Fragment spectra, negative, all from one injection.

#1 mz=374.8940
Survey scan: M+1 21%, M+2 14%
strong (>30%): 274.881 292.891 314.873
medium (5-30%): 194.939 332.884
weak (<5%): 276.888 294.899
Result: Likely inorganic or metal-containing ion. Retention time: 7 s. CE 30.

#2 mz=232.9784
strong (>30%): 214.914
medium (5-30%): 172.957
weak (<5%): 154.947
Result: Likely inorganic or metal-containing ion. The spectrum may be mixed. Retention time: 11 s. CE 30.

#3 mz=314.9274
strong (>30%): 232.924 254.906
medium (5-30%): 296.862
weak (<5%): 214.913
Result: Likely inorganic or metal-containing ion. Retention time: 2 s. CE 30.

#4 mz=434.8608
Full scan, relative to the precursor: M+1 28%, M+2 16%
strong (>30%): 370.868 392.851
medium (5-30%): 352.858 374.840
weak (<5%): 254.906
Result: Likely inorganic or metal-containing ion. Retention time: 10 s. CE 30.

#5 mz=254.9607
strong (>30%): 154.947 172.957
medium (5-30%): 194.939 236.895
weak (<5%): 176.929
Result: Likely inorganic or metal-containing ion. The spectrum may be mixed. Retention time: 11 s. CE 30.

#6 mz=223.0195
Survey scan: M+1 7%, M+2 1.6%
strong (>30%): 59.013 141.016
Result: Likely salt cluster ion: C6H9O6Na2-. Retention time: 8 s. CE 30.

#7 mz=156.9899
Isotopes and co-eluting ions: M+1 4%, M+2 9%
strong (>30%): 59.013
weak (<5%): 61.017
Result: Mass differences fit H3PO4 to 59.013. No confident formula. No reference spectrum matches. Retention time: 7 s. CE 30.

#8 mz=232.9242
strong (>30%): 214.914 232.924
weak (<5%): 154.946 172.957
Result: Likely inorganic or metal-containing ion. Retention time: 7 s. CE 30.

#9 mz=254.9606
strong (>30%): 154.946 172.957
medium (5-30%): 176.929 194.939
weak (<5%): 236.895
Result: Likely inorganic or metal-containing ion. The spectrum may be mixed. Retention time: 7 s. CE 30.

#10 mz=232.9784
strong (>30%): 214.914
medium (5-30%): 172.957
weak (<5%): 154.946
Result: Likely inorganic or metal-containing ion. The spectrum may be mixed. Retention time: 3 s. CE 30.

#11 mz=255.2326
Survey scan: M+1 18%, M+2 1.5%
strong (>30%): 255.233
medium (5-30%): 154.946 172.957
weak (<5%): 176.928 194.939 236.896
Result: Ion C16H31O2-, likely [M-H]- of C16H32O2; structure open. Retention time: 9 s. CE 30.

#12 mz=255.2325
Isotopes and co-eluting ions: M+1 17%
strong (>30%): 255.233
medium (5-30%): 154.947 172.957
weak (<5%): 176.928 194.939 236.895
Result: Ion C16H31O2-, likely [M-H]- of C16H32O2; structure open. Retention time: 5 s. CE 30.

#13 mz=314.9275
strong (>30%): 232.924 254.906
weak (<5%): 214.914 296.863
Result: Likely inorganic or metal-containing ion. Retention time: 6 s. CE 30.

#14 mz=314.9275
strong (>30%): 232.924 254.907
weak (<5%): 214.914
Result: Likely inorganic or metal-containing ion. Retention time: 9 s. CE 30.

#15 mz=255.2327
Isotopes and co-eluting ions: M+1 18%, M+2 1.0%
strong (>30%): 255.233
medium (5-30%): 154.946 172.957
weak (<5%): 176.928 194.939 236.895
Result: Ion C16H31O2-, likely [M-H]- of C16H32O2; structure open. Retention time: 1 s. CE 30.

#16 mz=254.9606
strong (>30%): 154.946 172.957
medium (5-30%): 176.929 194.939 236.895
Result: Likely inorganic or metal-containing ion. The spectrum may be mixed. Retention time: 4 s. CE 30.

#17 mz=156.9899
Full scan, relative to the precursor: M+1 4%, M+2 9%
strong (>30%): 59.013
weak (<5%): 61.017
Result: Mass differences fit H3PO4 to 59.013. No confident formula. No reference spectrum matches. Retention time: 10 s. CE 30.

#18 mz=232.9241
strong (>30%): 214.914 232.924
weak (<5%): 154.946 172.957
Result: Likely inorganic or metal-containing ion. Retention time: 3 s. CE 30.

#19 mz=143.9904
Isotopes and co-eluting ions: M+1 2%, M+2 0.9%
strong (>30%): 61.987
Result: Likely inorganic or metal-containing ion. Retention time: 9 s. CE 30.

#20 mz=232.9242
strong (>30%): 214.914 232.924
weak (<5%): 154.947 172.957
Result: Likely inorganic or metal-containing ion. Retention time: 11 s. CE 30.

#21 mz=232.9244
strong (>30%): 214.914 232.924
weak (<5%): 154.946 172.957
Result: Likely inorganic or metal-containing ion. Retention time: 1 s. CE 30.

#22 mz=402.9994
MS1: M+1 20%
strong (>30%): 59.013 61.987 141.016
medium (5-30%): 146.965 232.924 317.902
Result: Likely salt cluster ion: C8H15O12PNa3-. Retention time: 11 s. CE 30.

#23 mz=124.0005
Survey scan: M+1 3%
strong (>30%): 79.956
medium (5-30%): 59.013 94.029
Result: Likely inorganic or metal-containing ion. This scan alone may not settle the call. Retention time: 11 s. CE 30.

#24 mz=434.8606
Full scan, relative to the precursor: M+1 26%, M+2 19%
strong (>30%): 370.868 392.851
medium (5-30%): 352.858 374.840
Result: Likely inorganic or metal-containing ion. Retention time: 3 s. CE 30.

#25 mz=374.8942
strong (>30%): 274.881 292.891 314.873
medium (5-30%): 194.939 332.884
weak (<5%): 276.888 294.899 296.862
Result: Likely inorganic or metal-containing ion. Retention time: 10 s. CE 30.

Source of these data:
Organism: Mus musculus
MS platform: Thermo Q Exactive HF-X Orbitrap
Study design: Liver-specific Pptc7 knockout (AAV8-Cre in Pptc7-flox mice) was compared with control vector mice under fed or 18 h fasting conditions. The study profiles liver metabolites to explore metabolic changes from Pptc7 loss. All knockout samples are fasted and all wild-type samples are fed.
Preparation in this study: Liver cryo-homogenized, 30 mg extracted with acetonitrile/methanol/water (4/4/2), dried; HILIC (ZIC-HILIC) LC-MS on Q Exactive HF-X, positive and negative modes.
Method: HILIC negative mode
Extract: acetonitrile/methanol/water 4/4/2
Treatment: fasting 18 h
Genotype: hepatic Pptc7 knockout
Material: Liver
Project: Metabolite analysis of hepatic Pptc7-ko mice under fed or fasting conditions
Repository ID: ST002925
